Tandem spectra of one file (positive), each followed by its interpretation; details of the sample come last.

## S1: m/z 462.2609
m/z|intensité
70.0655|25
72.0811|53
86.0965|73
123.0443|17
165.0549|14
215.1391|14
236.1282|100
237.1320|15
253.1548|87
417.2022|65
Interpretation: Best ion formula, uncertain: C24H36N3O6+. Confidence 0.63. Eluted at 2.7 min.
Peak formulas, by exact mass: 417.2022 = C22H29N2O6+; 253.1548 = C13H21N2O3+; 236.1282 = C13H18NO3+; 215.1391 = C10H19N2O3+; 165.0549 = C9H9O3+; 123.0443 = C7H7O2+; 86.0965 = C5H12N+; 72.0811 = C4H10N+; 70.0655 = C4H8N+

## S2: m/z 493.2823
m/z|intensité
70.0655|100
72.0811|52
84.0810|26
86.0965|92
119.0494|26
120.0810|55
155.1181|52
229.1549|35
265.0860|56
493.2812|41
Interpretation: Best ion formula, uncertain: C28H37N4O4+. Confidence 0.50. Eluted at 2.5 min.
Peak formulas, by exact mass: 493.2812 = C28H37N4O4+ precursor; 265.0860 = C17H13O3+; 229.1549 = C11H21N2O3+; 155.1181 = C8H15N2O+; 120.0810 = C8H10N+; 119.0494 = C8H7O+; 86.0965 = C5H12N+; 84.0810 = C5H10N+; 72.0811 = C4H10N+; 70.0655 = C4H8N+
Chance of each structure for C28H36N4O4 [M+H]+: O=C1C2c3cc(ccc3OC2c2ccc(O)cc2)C2CC(O)=NCCCN1CCCCNCCCN2: 0.21; other: 0.79

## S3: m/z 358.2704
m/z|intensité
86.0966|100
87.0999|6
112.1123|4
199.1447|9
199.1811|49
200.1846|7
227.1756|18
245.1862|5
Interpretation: Likely formula C18H35N3O4 ([M+H]+, ion C18H36N3O4+). Confidence 0.98. Eluted at 2.8 min.
Peak formulas, by exact mass: 245.1862 = C12H25N2O3+; 227.1756 = C12H23N2O2+; 199.1811 = C11H23N2O+; 199.1447 = C10H19N2O2+; 86.0966 = C5H12N+
Chance of each structure for C18H35N3O4 [M+H]+: Leu-leu-leu, CC(C)CC(N)C(=O)NC(CC(C)C)C(=O)NC(CC(C)C)C(=O)O: 0.15; Ile-Ile-Ile, CCC(C)C(N)C(=O)NC(C(=O)NC(C(=O)O)C(C)CC)C(C)CC: 0.04; other: 0.81

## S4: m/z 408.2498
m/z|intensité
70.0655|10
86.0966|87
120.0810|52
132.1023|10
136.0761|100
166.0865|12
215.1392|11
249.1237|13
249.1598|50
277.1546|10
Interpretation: [M+H]+ of C21H33N3O5; a weak lead is Tyr-Leu-Ile, CCC(C)C(NC(=O)C(CC(C)C)NC(=O)C(N)Cc1ccc(O)cc1)C(=O)O or something close to it. Confidence 0.52. Eluted at 2.8 min.
Peak formulas, by exact mass: 277.1546 = C15H21N2O3+; 249.1598 = C14H21N2O2+; 249.1237 = C13H17N2O3+; 215.1392 = C10H19N2O3+; 166.0865 = C9H12NO2+; 136.0761 = C8H10NO+; 132.1023 = C6H14NO2+; 120.0810 = C8H10N+; 86.0966 = C5H12N+; 70.0655 = C4H8N+

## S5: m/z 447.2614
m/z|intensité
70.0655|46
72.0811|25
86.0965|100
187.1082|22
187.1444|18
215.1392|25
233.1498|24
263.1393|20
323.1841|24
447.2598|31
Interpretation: Fragments with one fitting formula: 86.0965 C5H12N+, 72.0811 C4H10N+, 70.0655 C4H8N+. Often a marker: 86.0965 (leucine or isoleucine immonium), 70.0655 (proline immonium); isomers are possible. No confident formula. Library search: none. Eluted at 2.6 min.

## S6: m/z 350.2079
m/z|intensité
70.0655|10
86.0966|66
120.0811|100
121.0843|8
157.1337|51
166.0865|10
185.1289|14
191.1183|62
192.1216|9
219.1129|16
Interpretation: [M+H]+ of C18H27N3O4; a weak lead is Ala-Phe-Ile, CCC(C)C(NC(=O)C(Cc1ccccc1)NC(=O)C(C)N)C(=O)O or something close to it. Confidence 0.52. Eluted at 2.7 min.
Peak formulas, by exact mass: 219.1129 = C12H15N2O2+; 191.1183 = C11H15N2O+; 185.1289 = C9H17N2O2+; 166.0865 = C9H12NO2+; 157.1337 = C8H17N2O+; 120.0811 = C8H10N+; 86.0966 = C5H12N+; 70.0655 = C4H8N+
Chance of each structure for C18H27N3O4 [M+H]+: Ala-Phe-Leu, CC(C)CC(NC(=O)C(Cc1ccccc1)NC(=O)C(C)N)C(=O)O: 0.16; Ala-Phe-Ile, CCC(C)C(NC(=O)C(Cc1ccccc1)NC(=O)C(C)N)C(=O)O: 0.12; other: 0.72

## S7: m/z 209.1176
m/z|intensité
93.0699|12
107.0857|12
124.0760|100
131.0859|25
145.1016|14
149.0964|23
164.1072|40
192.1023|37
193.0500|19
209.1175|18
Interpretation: Best ion formula, uncertain: C12H17O3+. Some main peaks are unassigned, so the spectrum may be mixed. Eluted at 2.7 min.

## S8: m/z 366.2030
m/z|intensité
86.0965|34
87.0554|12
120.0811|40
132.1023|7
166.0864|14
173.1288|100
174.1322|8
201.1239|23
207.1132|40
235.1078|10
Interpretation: [M+H]+ of C18H27N3O5; a weak lead is Ser-Leu-Phe, CC(C)CC(NC(=O)C(N)CO)C(=O)NC(Cc1ccccc1)C(=O)O or something close to it. Class: Polypeptides. Confidence 0.53. Eluted at 2.8 min.
Peak formulas, by exact mass: 235.1078 = C12H15N2O3+; 207.1132 = C11H15N2O2+; 201.1239 = C9H17N2O3+; 173.1288 = C8H17N2O2+; 166.0864 = C9H12NO2+; 132.1023 = C6H14NO2+; 120.0811 = C8H10N+; 87.0554 = C3H7N2O+; 86.0965 = C5H12N+
Chance of each structure for C18H27N3O5 [M+H]+: Ser-Leu-Phe, CC(C)CC(NC(=O)C(N)CO)C(=O)NC(Cc1ccccc1)C(=O)O: 0.26; Ser-Ile-Phe, CCC(C)C(NC(=O)C(N)CO)C(=O)NC(Cc1ccccc1)C(=O)O: 0.07; other: 0.67

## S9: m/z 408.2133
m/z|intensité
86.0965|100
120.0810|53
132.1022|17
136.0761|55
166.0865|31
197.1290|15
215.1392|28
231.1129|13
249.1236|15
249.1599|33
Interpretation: Likely formula C20H29N3O6 ([M+H]+, ion C20H30N3O6+). Class: Polypeptides. Confidence 0.99. Eluted at 2.8 min.
Peak formulas, by exact mass: 249.1599 = C14H21N2O2+; 249.1236 = C13H17N2O3+; 231.1129 = C13H15N2O2+; 215.1392 = C10H19N2O3+; 197.1290 = C10H17N2O2+; 166.0865 = C9H12NO2+; 136.0761 = C8H10NO+; 132.1022 = C6H14NO2+; 120.0810 = C8H10N+; 86.0965 = C5H12N+
Chance of each structure for C20H29N3O6 [M+H]+: Glu-Leu-Phe, CC(C)CC(NC(=O)C(N)CCC(=O)O)C(=O)NC(Cc1ccccc1)C(=O)O: 0.08; Glu-Ile-Phe, CCC(C)C(NC(=O)C(N)CCC(=O)O)C(=O)NC(Cc1ccccc1)C(=O)O: 0.03; other: 0.89

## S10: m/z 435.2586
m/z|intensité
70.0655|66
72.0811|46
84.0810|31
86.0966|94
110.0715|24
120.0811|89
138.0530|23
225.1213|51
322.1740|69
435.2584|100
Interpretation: Likely formula C20H36N4O5 ([M+Na]+, ion C20H36N4NaO5+). Class: Polypeptides. Another ion of the same compound would help confirm this. Confidence 0.85. Eluted at 2.8 min.
Peak formulas, by exact mass: 435.2584 = C20H36N4NaO5+ precursor; 322.1740 = C14H25N3NaO4+; 225.1213 = C9H18N2NaO3+; 138.0530 = C5H9NNaO2+; 120.0811 = C8H10N+; 110.0715 = C5H8N3+; 86.0966 = C5H12N+; 84.0810 = C5H10N+; 72.0811 = C4H10N+; 70.0655 = C4H8N+

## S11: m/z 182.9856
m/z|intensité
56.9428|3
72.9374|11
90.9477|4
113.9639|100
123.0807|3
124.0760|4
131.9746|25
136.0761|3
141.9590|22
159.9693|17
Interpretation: Likely inorganic or metal-containing ion. Confidence 0.80. Eluted at 2.6 min.

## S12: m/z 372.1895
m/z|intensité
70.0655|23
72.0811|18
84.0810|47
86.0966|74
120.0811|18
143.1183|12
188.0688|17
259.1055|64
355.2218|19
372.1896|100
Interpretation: Likely formula C18H27N3O4 ([M+Na]+, ion C18H27N3NaO4+). Another ion of the same compound would help confirm this. Confidence 0.90. Eluted at 2.7 min.
Peak formulas, by exact mass: 372.1896 = C18H27N3NaO4+ precursor; 259.1055 = C12H16N2NaO3+; 188.0688 = C9H11NNaO2+; 143.1183 = C7H15N2O+; 120.0811 = C8H10N+; 86.0966 = C5H12N+; 84.0810 = C5H10N+; 72.0811 = C4H10N+; 70.0655 = C4H8N+

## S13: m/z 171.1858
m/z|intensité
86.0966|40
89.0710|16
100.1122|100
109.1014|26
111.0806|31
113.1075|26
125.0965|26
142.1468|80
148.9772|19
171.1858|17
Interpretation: Likely formula C10H22N2 ([M+H]+, ion C10H23N2+). Confidence 0.84. Eluted at 2.6 min.
Peak formulas, by exact mass: 171.1858 = C10H23N2+ precursor; 113.1075 = C6H13N2+; 100.1122 = C6H14N+; 86.0966 = C5H12N+

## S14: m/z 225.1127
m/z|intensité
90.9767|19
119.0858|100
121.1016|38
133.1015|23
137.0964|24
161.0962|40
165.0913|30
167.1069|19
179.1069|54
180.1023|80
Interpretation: Precursor loses CH2O2 to 179.1069, C2H4O2 to 165.0913, CH2O2 + H2O to 161.0962. Fragments with one fitting formula: 165.0913 C10H13O2+, 137.0964 C9H13O+, 133.1015 C10H13+, 121.1016 C9H13+, 119.0858 C9H11+. No confident formula. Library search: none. Eluted at 2.7 min.

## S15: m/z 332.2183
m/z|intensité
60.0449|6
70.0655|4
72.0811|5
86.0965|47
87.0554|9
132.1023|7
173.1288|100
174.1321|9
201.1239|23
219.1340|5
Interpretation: [M+H]+ of C15H29N3O5; a weak lead is Ser-Ile-Leu, CCC(C)C(NC(=O)C(N)CO)C(=O)NC(CC(C)C)C(=O)O or something close to it. Class: Carboxylic acids and derivatives. Confidence 0.51. Eluted at 2.6 min.
Peak formulas, by exact mass: 219.1340 = C9H19N2O4+; 201.1239 = C9H17N2O3+; 173.1288 = C8H17N2O2+; 132.1023 = C6H14NO2+; 87.0554 = C3H7N2O+; 86.0965 = C5H12N+; 72.0811 = C4H10N+; 60.0449 = C2H6NO+
Chance of each structure for C15H29N3O5 [M+H]+: Ser-Ile-Ile, CCC(C)C(NC(=O)C(NC(=O)C(N)CO)C(C)CC)C(=O)O: 0.16; Ser-Ile-Leu, CCC(C)C(NC(=O)C(N)CO)C(=O)NC(CC(C)C)C(=O)O: 0.10; Ser-Leu-Leu, CC(C)CC(NC(=O)C(CC(C)C)NC(=O)C(N)CO)C(=O)O: 0.04; Ser-Leu-Ile, CCC(C)C(NC(=O)C(CC(C)C)NC(=O)C(N)CO)C(=O)O: 0.04; other: 0.66

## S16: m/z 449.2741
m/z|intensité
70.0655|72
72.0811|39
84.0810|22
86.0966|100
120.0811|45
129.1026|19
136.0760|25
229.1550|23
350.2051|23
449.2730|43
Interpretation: Likely formula C21H38N4O5 ([M+Na]+, ion C21H38N4NaO5+). Confidence 0.89. Eluted at 2.6 min.
Peak formulas, by exact mass: 449.2730 = C21H38N4NaO5+ precursor; 350.2051 = C16H29N3NaO4+; 229.1550 = C11H21N2O3+; 136.0760 = C8H10NO+; 129.1026 = C6H13N2O+; 120.0811 = C8H10N+; 86.0966 = C5H12N+; 84.0810 = C5H10N+; 72.0811 = C4H10N+; 70.0655 = C4H8N+

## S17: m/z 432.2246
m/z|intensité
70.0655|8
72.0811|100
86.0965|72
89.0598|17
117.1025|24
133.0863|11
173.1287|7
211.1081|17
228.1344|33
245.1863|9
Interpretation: [M+H]+ of C21H29N5O5; probably CC(C)C(N)C(=O)NC(CCC(N)=O)C(=O)NC(Cc1c[nH]c2ccccc12)C(=O)O or a near isomer. Class: Polypeptides. Confidence 0.72. Eluted at 2.6 min.
Peak formulas, by exact mass: 245.1863 = C12H25N2O3+; 228.1344 = C10H18N3O3+; 211.1081 = C10H15N2O3+; 173.1287 = C8H17N2O2+; 117.1025 = C5H13N2O+; 86.0965 = C5H12N+; 72.0811 = C4H10N+; 70.0655 = C4H8N+
Chance of each structure for C21H29N5O5 [M+H]+: CC(C)C(N)C(=O)NC(CCC(N)=O)C(=O)NC(Cc1c[nH]c2ccccc12)C(=O)O: 0.72; other: 0.28

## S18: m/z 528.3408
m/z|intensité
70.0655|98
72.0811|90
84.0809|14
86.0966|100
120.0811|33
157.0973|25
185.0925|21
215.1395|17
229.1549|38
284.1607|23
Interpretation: Likely formula C25H45N5O7 ([M+H]+, ion C25H46N5O7+). Confidence 0.76. Eluted at 2.8 min.
Peak formulas, by exact mass: 284.1607 = C13H22N3O4+; 229.1549 = C11H21N2O3+; 215.1395 = C10H19N2O3+; 185.0925 = C8H13N2O3+; 157.0973 = C7H13N2O2+; 120.0811 = C8H10N+; 86.0966 = C5H12N+; 84.0809 = C5H10N+; 72.0811 = C4H10N+; 70.0655 = C4H8N+

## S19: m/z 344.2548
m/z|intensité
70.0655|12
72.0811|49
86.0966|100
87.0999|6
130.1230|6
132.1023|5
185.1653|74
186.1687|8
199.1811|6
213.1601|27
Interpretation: [M+H]+ of C17H33N3O4; a weak lead is Val-Leu-Ile, CCC(C)C(NC(=O)C(CC(C)C)NC(=O)C(N)C(C)C)C(=O)O or something close to it. Class: Polypeptides. Confidence 0.52. Eluted at 2.7 min.
Peak formulas, by exact mass: 213.1601 = C11H21N2O2+; 199.1811 = C11H23N2O+; 185.1653 = C10H21N2O+; 132.1023 = C6H14NO2+; 130.1230 = C7H16NO+; 86.0966 = C5H12N+; 72.0811 = C4H10N+; 70.0655 = C4H8N+
Chance of each structure for C17H33N3O4 [M+H]+: Val-Ile-Ile, CCC(C)C(NC(=O)C(NC(=O)C(N)C(C)C)C(C)CC)C(=O)O: 0.06; Val-Ile-Leu, CCC(C)C(NC(=O)C(N)C(C)C)C(=O)NC(CC(C)C)C(=O)O: 0.04; Val-Leu-Ile, CCC(C)C(NC(=O)C(CC(C)C)NC(=O)C(N)C(C)C)C(=O)O: 0.03; other: 0.87

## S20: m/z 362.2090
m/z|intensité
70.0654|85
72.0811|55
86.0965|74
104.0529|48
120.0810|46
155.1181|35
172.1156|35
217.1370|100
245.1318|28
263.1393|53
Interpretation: Best ion formula, uncertain: C19H28N3O4+. A better scan would help confirm this. Confidence 0.54. Eluted at 2.5 min.
Peak formulas, by exact mass: 263.1393 = C14H19N2O3+; 155.1181 = C8H15N2O+; 120.0810 = C8H10N+; 86.0965 = C5H12N+; 72.0811 = C4H10N+; 70.0654 = C4H8N+
Chance of each structure for C19H27N3O4 [M+H]+: Val-Phe-Pro, CC(C)C(N)C(=O)NC(Cc1ccccc1)C(=O)N1CCCC1C(=O)O: 0.25; other: 0.75

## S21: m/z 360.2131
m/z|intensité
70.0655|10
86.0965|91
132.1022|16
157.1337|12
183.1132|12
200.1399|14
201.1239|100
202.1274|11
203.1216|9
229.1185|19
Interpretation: [M+H]+ of C16H29N3O6; a weak lead is Asp-Leu-Ile, CCC(C)C(NC(=O)C(CC(C)C)NC(=O)C(N)CC(=O)O)C(=O)O or something close to it. Class: Polypeptides. Confidence 0.51. Eluted at 2.6 min.
Peak formulas, by exact mass: 229.1185 = C10H17N2O4+; 201.1239 = C9H17N2O3+; 200.1399 = C9H18N3O2+; 183.1132 = C9H15N2O2+; 157.1337 = C8H17N2O+; 132.1022 = C6H14NO2+; 86.0965 = C5H12N+; 70.0655 = C4H8N+
Chance of each structure for C16H29N3O6 [M+H]+: Asp-Ile-Ile, CCC(C)C(NC(=O)C(NC(=O)C(N)CC(=O)O)C(C)CC)C(=O)O: 0.11; Asp-Leu-Ile, CCC(C)C(NC(=O)C(CC(C)C)NC(=O)C(N)CC(=O)O)C(=O)O: 0.08; Asp-Leu-Leu, CC(C)CC(NC(=O)C(CC(C)C)NC(=O)C(N)CC(=O)O)C(=O)O: 0.07; Asp-Ile-Leu, CCC(C)C(NC(=O)C(N)CC(=O)O)C(=O)NC(CC(C)C)C(=O)O: 0.07; other: 0.67

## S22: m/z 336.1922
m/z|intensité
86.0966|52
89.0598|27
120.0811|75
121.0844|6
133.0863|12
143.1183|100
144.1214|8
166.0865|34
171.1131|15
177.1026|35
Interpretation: [M+H]+ of C17H25N3O4; a weak lead is Gly-Leu-Phe, CC(C)CC(NC(=O)CN)C(=O)NC(Cc1ccccc1)C(=O)O or something close to it. Confidence 0.52. Eluted at 2.8 min.
Peak formulas, by exact mass: 177.1026 = C10H13N2O+; 171.1131 = C8H15N2O2+; 166.0865 = C9H12NO2+; 143.1183 = C7H15N2O+; 120.0811 = C8H10N+; 86.0966 = C5H12N+
Chance of each structure for C17H25N3O4 [M+H]+: Gly-Leu-Phe, CC(C)CC(NC(=O)CN)C(=O)NC(Cc1ccccc1)C(=O)O: 0.29; Gly-Phe-Leu, CC(C)CC(NC(=O)C(Cc1ccccc1)NC(=O)CN)C(=O)O: 0.05; Gly-Phe-Ile, CCC(C)C(NC(=O)C(Cc1ccccc1)NC(=O)CN)C(=O)O: 0.05; Gly-Ile-Phe, CCC(C)C(NC(=O)CN)C(=O)NC(Cc1ccccc1)C(=O)O: 0.05; other: 0.56

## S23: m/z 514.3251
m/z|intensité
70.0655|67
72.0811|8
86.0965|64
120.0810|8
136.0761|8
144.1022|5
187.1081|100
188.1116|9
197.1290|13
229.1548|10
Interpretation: Best ion formula, uncertain: C24H44N5O7+. Confidence 0.67. Eluted at 2.7 min.
Peak formulas, by exact mass: 229.1548 = C11H21N2O3+; 197.1290 = C10H17N2O2+; 187.1081 = C8H15N2O3+; 144.1022 = C7H14NO2+; 136.0761 = C8H10NO+; 120.0810 = C8H10N+; 86.0965 = C5H12N+; 72.0811 = C4H10N+; 70.0655 = C4H8N+

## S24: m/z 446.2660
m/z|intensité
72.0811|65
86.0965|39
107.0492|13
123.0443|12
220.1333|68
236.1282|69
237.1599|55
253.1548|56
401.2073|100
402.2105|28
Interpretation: Best ion formula, uncertain: C24H36N3O5+. A better scan would help confirm this. Confidence 0.71. Eluted at 2.8 min.
Peak formulas, by exact mass: 401.2073 = C22H29N2O5+; 253.1548 = C13H21N2O3+; 237.1599 = C13H21N2O2+; 236.1282 = C13H18NO3+; 220.1333 = C13H18NO2+; 123.0443 = C7H7O2+; 107.0492 = C7H7O+; 86.0965 = C5H12N+; 72.0811 = C4H10N+

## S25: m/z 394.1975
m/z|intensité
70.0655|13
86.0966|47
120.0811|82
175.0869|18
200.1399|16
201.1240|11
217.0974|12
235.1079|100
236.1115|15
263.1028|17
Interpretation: Likely formula C19H27N3O6 ([M+H]+, ion C19H28N3O6+). Class: Polypeptides. Confidence 0.98. Eluted at 2.8 min.
Peak formulas, by exact mass: 263.1028 = C13H15N2O4+; 235.1079 = C12H15N2O3+; 217.0974 = C12H13N2O2+; 201.1240 = C9H17N2O3+; 200.1399 = C9H18N3O2+; 175.0869 = C10H11N2O+; 120.0811 = C8H10N+; 86.0966 = C5H12N+; 70.0655 = C4H8N+
Chance of each structure for C19H27N3O6 [M+H]+: Asp-Phe-Ile, CCC(C)C(NC(=O)C(Cc1ccccc1)NC(=O)C(N)CC(=O)O)C(=O)O: 0.17; Asp-Ile-Phe, CCC(C)C(NC(=O)C(N)CC(=O)O)C(=O)NC(Cc1ccccc1)C(=O)O: 0.04; other: 0.79

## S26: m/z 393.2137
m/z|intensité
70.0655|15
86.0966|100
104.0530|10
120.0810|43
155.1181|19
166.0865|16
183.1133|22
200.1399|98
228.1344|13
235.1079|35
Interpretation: [M+H]+ of C19H28N4O5; a weak lead is Leu-Asn-Phe, CC(C)CC(N)C(=O)NC(CC(N)=O)C(=O)NC(Cc1ccccc1)C(=O)O or something close to it. Class: Polypeptides. Confidence 0.52. Eluted at 2.7 min.
Peak formulas, by exact mass: 235.1079 = C12H15N2O3+; 228.1344 = C10H18N3O3+; 200.1399 = C9H18N3O2+; 183.1133 = C9H15N2O2+; 166.0865 = C9H12NO2+; 155.1181 = C8H15N2O+; 120.0810 = C8H10N+; 86.0966 = C5H12N+; 70.0655 = C4H8N+

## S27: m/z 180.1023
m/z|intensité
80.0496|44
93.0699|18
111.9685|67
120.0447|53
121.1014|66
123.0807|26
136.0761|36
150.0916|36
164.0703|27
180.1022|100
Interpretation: Composition C10H14NO2+; not identified further. Confidence 0.93. Eluted at 2.6 min.
Peak formulas, by exact mass: 180.1022 = C10H14NO2+ precursor; 164.0703 = C9H10NO2+; 150.0916 = C9H12NO+; 136.0761 = C8H10NO+; 123.0807 = C8H11O+; 121.1014 = C9H13+; 120.0447 = C7H6NO+; 93.0699 = C7H9+; 80.0496 = C5H6N+
Chance of each structure for C10H14NO2 [M]+: carboxybutylpyridinium, O=C(O)CCCC[n+]1ccccc1: 0.17; other: 0.83

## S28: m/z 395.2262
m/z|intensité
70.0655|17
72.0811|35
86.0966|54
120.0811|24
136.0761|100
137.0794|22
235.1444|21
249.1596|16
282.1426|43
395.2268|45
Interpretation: Best ion formula, uncertain: C17H32N4NaO5+. Confidence 0.52. Eluted at 2.6 min.
Peak formulas, by exact mass: 395.2268 = C17H32N4NaO5+ precursor; 282.1426 = C11H21N3NaO4+; 249.1596 = C14H21N2O2+; 235.1444 = C13H19N2O2+; 136.0761 = C8H10NO+; 120.0811 = C8H10N+; 86.0966 = C5H12N+; 72.0811 = C4H10N+; 70.0655 = C4H8N+

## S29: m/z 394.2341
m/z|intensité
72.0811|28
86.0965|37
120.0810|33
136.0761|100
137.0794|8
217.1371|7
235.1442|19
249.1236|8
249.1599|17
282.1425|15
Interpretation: Likely formula C20H31N3O5 ([M+H]+, ion C20H32N3O5+). Confidence 0.99. Eluted at 2.6 min.
Peak formulas, by exact mass: 249.1599 = C14H21N2O2+; 249.1236 = C13H17N2O3+; 235.1442 = C13H19N2O2+; 136.0761 = C8H10NO+; 120.0810 = C8H10N+; 86.0965 = C5H12N+; 72.0811 = C4H10N+
Chance of each structure for C20H31N3O5 [M+H]+: Tyr-Val-Leu, CC(C)CC(NC(=O)C(NC(=O)C(N)Cc1ccc(O)cc1)C(C)C)C(=O)O: 0.07; Val-Tyr-Ile, CCC(C)C(NC(=O)C(Cc1ccc(O)cc1)NC(=O)C(N)C(C)C)C(=O)O: 0.03; other: 0.90

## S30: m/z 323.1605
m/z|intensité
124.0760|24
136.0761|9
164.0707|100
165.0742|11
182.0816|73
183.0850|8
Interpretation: Best ion formula, uncertain: C16H23N2O5+. Confidence 0.51. Eluted at 2.7 min.
Peak formulas, by exact mass: 182.0816 = C9H12NO3+; 164.0707 = C9H10NO2+; 136.0761 = C8H10NO+; 124.0760 = C7H10NO+

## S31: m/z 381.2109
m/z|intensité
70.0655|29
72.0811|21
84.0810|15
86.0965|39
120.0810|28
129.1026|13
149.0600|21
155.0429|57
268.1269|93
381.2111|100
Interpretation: Likely formula C16H30N4O5 ([M+Na]+, ion C16H30N4NaO5+). Confidence 0.89. Eluted at 2.6 min.
Peak formulas, by exact mass: 381.2111 = C16H30N4NaO5+ precursor; 268.1269 = C10H19N3NaO4+; 155.0429 = C4H8N2NaO3+; 149.0600 = C9H9O2+; 129.1026 = C6H13N2O+; 120.0810 = C8H10N+; 86.0965 = C5H12N+; 84.0810 = C5H10N+; 72.0811 = C4H10N+; 70.0655 = C4H8N+

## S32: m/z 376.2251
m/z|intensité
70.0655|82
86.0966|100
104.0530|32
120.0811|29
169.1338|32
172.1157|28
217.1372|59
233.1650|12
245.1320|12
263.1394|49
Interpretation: Likely formula C20H29N3O4 ([M+H]+, ion C20H30N3O4+). Confidence 0.75. Eluted at 2.8 min.
Peak formulas, by exact mass: 263.1394 = C14H19N2O3+; 245.1320 = C19H17+; 233.1650 = C14H21N2O+; 169.1338 = C9H17N2O+; 120.0811 = C8H10N+; 86.0966 = C5H12N+; 70.0655 = C4H8N+

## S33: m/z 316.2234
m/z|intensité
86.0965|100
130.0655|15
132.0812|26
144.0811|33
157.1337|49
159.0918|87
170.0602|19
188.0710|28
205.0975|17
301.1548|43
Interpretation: Best ion formula, uncertain: C15H30N3O4+. Confidence 0.71. Eluted at 2.7 min.
Peak formulas, by exact mass: 170.0602 = C11H8NO+; 159.0918 = C10H11N2+; 157.1337 = C8H17N2O+; 144.0811 = C10H10N+; 132.0812 = C9H10N+; 130.0655 = C9H8N+; 86.0965 = C5H12N+

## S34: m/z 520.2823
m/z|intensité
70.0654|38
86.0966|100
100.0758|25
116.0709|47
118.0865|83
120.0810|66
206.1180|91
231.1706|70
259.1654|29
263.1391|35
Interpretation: Fragments with one fitting formula: 120.0810 C8H10N+, 118.0865 C5H12NO2+, 116.0709 C5H10NO2+, 100.0758 C5H10NO+, 86.0966 C5H12N+, 70.0654 C4H8N+. Often a marker: 120.0810 (phenylalanine immonium), 86.0966 (leucine or isoleucine immonium), 70.0654 (proline immonium); isomers are possible. No confident formula. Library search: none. Eluted at 2.8 min.
